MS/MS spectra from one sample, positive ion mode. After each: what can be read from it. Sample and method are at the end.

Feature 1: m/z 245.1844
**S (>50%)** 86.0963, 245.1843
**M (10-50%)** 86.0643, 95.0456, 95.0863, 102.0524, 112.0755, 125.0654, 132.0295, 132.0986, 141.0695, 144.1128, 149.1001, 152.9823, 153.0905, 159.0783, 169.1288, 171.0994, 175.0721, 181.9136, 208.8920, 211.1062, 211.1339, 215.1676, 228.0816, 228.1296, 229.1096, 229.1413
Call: Ion formula C12H25N2O3+; adduct and structure open. This scan alone may not settle the call. Some main peaks are unassigned, so the spectrum may be mixed. Eluted at 139 s.

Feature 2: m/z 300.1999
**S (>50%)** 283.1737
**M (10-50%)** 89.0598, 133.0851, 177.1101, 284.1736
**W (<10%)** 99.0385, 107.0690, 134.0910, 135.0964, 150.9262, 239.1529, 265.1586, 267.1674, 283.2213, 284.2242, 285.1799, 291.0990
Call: [M+NH4]+ of C12H26O7, probably Hexaethylene glycol, OCCOCCOCCOCCOCCOCCO. Likely class: Organooxygen compounds. This scan alone may not settle the call. Estimated probability 0.88. Eluted at 120 s.
Structure candidates for C12H26O7 [M+NH4]+, most likely first: Hexaethylene glycol, OCCOCCOCCOCCOCCOCCO 0.88; not listed 0.12

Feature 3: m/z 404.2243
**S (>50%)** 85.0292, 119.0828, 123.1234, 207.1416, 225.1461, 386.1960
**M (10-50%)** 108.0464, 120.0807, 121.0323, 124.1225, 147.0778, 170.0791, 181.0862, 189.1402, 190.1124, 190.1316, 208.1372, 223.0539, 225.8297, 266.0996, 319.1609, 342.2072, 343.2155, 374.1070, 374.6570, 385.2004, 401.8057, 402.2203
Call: Ion formula probably C19H34NO8+. This scan alone may not settle the call. Some main peaks are unassigned, so the spectrum may be mixed. Eluted at 146 s.

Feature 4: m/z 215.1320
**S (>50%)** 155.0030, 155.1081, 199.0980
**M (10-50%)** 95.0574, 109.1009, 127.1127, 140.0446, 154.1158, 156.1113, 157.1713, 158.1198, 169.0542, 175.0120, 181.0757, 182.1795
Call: Low-mass fragments fit 109.1009 C8H13+. Eluted at 144 s.

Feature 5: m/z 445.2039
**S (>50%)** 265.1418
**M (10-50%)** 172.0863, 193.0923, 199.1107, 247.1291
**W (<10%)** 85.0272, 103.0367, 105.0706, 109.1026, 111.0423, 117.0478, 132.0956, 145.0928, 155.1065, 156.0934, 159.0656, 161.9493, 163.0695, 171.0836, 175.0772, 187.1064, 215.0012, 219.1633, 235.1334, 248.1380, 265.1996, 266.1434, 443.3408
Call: Ion C21H33O10+, likely [M+H]+ of C21H32O10; structure open. This scan alone may not settle the call. Estimated probability 0.77. Eluted at 155 s.
Structure candidates for C21H32O10 [M+H]+, most likely first: dihydrophaseic acid 4-O-glucoside, CC(C=CC1(O)C2(C)COC1(C)CC(OC1OC(CO)C(O)C(O)C1O)C2)=CC(=O)O 0.47; not listed 0.53

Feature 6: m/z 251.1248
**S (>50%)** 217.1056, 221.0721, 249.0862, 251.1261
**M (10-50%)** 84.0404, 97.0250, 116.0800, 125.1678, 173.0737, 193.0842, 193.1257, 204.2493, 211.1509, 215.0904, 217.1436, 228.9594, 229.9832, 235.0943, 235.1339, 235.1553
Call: Ion formula probably C12H20NaO4+. This scan alone may not settle the call. Some main peaks are unassigned, so the spectrum may be mixed. Eluted at 145 s.

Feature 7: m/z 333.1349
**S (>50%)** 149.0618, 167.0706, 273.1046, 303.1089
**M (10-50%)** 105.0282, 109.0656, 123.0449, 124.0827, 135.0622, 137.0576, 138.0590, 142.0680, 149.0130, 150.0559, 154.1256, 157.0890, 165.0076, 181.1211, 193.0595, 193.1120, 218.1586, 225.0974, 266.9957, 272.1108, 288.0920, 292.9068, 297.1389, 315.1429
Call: Ion formula probably C18H21O6+. This scan alone may not settle the call. Some main peaks are unassigned, so the spectrum may be mixed. Eluted at 141 s.

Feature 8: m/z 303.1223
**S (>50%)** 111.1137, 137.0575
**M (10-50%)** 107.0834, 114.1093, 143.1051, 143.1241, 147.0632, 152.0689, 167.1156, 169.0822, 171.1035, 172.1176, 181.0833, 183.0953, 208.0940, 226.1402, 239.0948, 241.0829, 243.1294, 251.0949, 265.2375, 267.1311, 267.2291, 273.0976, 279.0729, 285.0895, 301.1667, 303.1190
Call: Ion formula probably C17H19O5+. This scan alone may not settle the call. Some main peaks are unassigned, so the spectrum may be mixed. Eluted at 139 s.

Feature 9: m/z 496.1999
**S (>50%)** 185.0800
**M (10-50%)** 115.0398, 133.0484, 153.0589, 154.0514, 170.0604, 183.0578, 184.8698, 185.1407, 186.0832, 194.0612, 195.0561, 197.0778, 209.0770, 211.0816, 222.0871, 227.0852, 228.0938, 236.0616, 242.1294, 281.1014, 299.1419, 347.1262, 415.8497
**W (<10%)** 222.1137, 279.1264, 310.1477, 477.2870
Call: Tentatively Kelampayoside A, COc1cc(OC2OC(COC3OCC(O)(CO)C3O)C(O)C(O)C2O)cc(OC)c1OC or a related isomer (C20H30O13, [M+NH4]+). Estimated probability 0.58. Eluted at 137 s.
Structure candidates for C20H30O13 [M+NH4]+, most likely first: COc1cc(OC2OC(COC3OCC(O)C(O)C3O)C(O)C(O)C2O)cc(OC)c1OC 0.05; Kelampayoside A, COc1cc(OC2OC(COC3OCC(O)(CO)C3O)C(O)C(O)C2O)cc(OC)c1OC 0.04; COc1cc(OC2OC(COC3OC(CO)C(O)C3O)C(O)C(O)C2O)cc(OC)c1OC 0.03; not listed 0.88

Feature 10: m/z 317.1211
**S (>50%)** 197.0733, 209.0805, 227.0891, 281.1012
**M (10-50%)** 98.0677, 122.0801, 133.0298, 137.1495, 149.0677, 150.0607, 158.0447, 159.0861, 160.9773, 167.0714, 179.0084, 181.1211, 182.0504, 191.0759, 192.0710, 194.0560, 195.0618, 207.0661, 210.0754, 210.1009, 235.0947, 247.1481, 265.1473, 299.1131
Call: Ion formula probably C14H21O8+. This scan alone may not settle the call. Some main peaks are unassigned, so the spectrum may be mixed. Eluted at 142 s.

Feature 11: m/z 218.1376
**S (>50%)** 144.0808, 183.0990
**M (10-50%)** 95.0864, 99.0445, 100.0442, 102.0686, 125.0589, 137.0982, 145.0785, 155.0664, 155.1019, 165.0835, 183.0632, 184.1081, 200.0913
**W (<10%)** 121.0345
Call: Ion formula C10H20NO4+; adduct and structure open. This scan alone may not settle the call. Eluted at 123 s.

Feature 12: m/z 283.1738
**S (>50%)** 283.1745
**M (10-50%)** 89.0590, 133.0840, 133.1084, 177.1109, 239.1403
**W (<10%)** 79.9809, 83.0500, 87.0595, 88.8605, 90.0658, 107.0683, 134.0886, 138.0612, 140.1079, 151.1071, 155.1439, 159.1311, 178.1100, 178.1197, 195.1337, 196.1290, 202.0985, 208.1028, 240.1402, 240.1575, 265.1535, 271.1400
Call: Tentatively Hexaethylene glycol, OCCOCCOCCOCCOCCOCCO (C12H26O7, [M+H]+). Eluted at 132 s.

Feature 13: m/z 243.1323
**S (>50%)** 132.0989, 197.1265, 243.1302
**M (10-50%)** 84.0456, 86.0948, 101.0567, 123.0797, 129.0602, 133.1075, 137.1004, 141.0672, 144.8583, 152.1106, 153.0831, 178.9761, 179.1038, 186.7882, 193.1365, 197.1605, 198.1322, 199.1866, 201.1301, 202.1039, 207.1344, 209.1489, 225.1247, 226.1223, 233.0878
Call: Losses from the precursor: CH2O2 to 197.1265. Eluted at 149 s.

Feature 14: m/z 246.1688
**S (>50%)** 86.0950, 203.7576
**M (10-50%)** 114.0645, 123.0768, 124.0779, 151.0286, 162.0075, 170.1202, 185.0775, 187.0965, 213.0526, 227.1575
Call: Losses from the precursor: C3H9N to 187.0965. Low-mass fragments fit 86.0950 C5H12N+. Eluted at 128 s.

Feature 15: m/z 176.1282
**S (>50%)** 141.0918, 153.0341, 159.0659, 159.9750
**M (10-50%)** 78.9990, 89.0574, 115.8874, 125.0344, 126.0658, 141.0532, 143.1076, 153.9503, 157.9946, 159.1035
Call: Ion formula probably C8H18NO3+. Some main peaks are unassigned, so the spectrum may be mixed. Eluted at 117 s.

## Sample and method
Organism: Homo sapiens
Mass spectrometer: maXis
Study design: Skin swabs from healthy volunteers were collected weekly over 9 weeks while beauty product use was stopped, then a set of common products was applied, then normal routines resumed. The study asks how personal care products change skin chemistry and how long their ingredients persist.
Material: skin swab, Arm
Treatment: personal products before study
Time: week 0.5
Method: C18 positive ESI, maXis Q-TOF
Clinical group: healthy
Dataset: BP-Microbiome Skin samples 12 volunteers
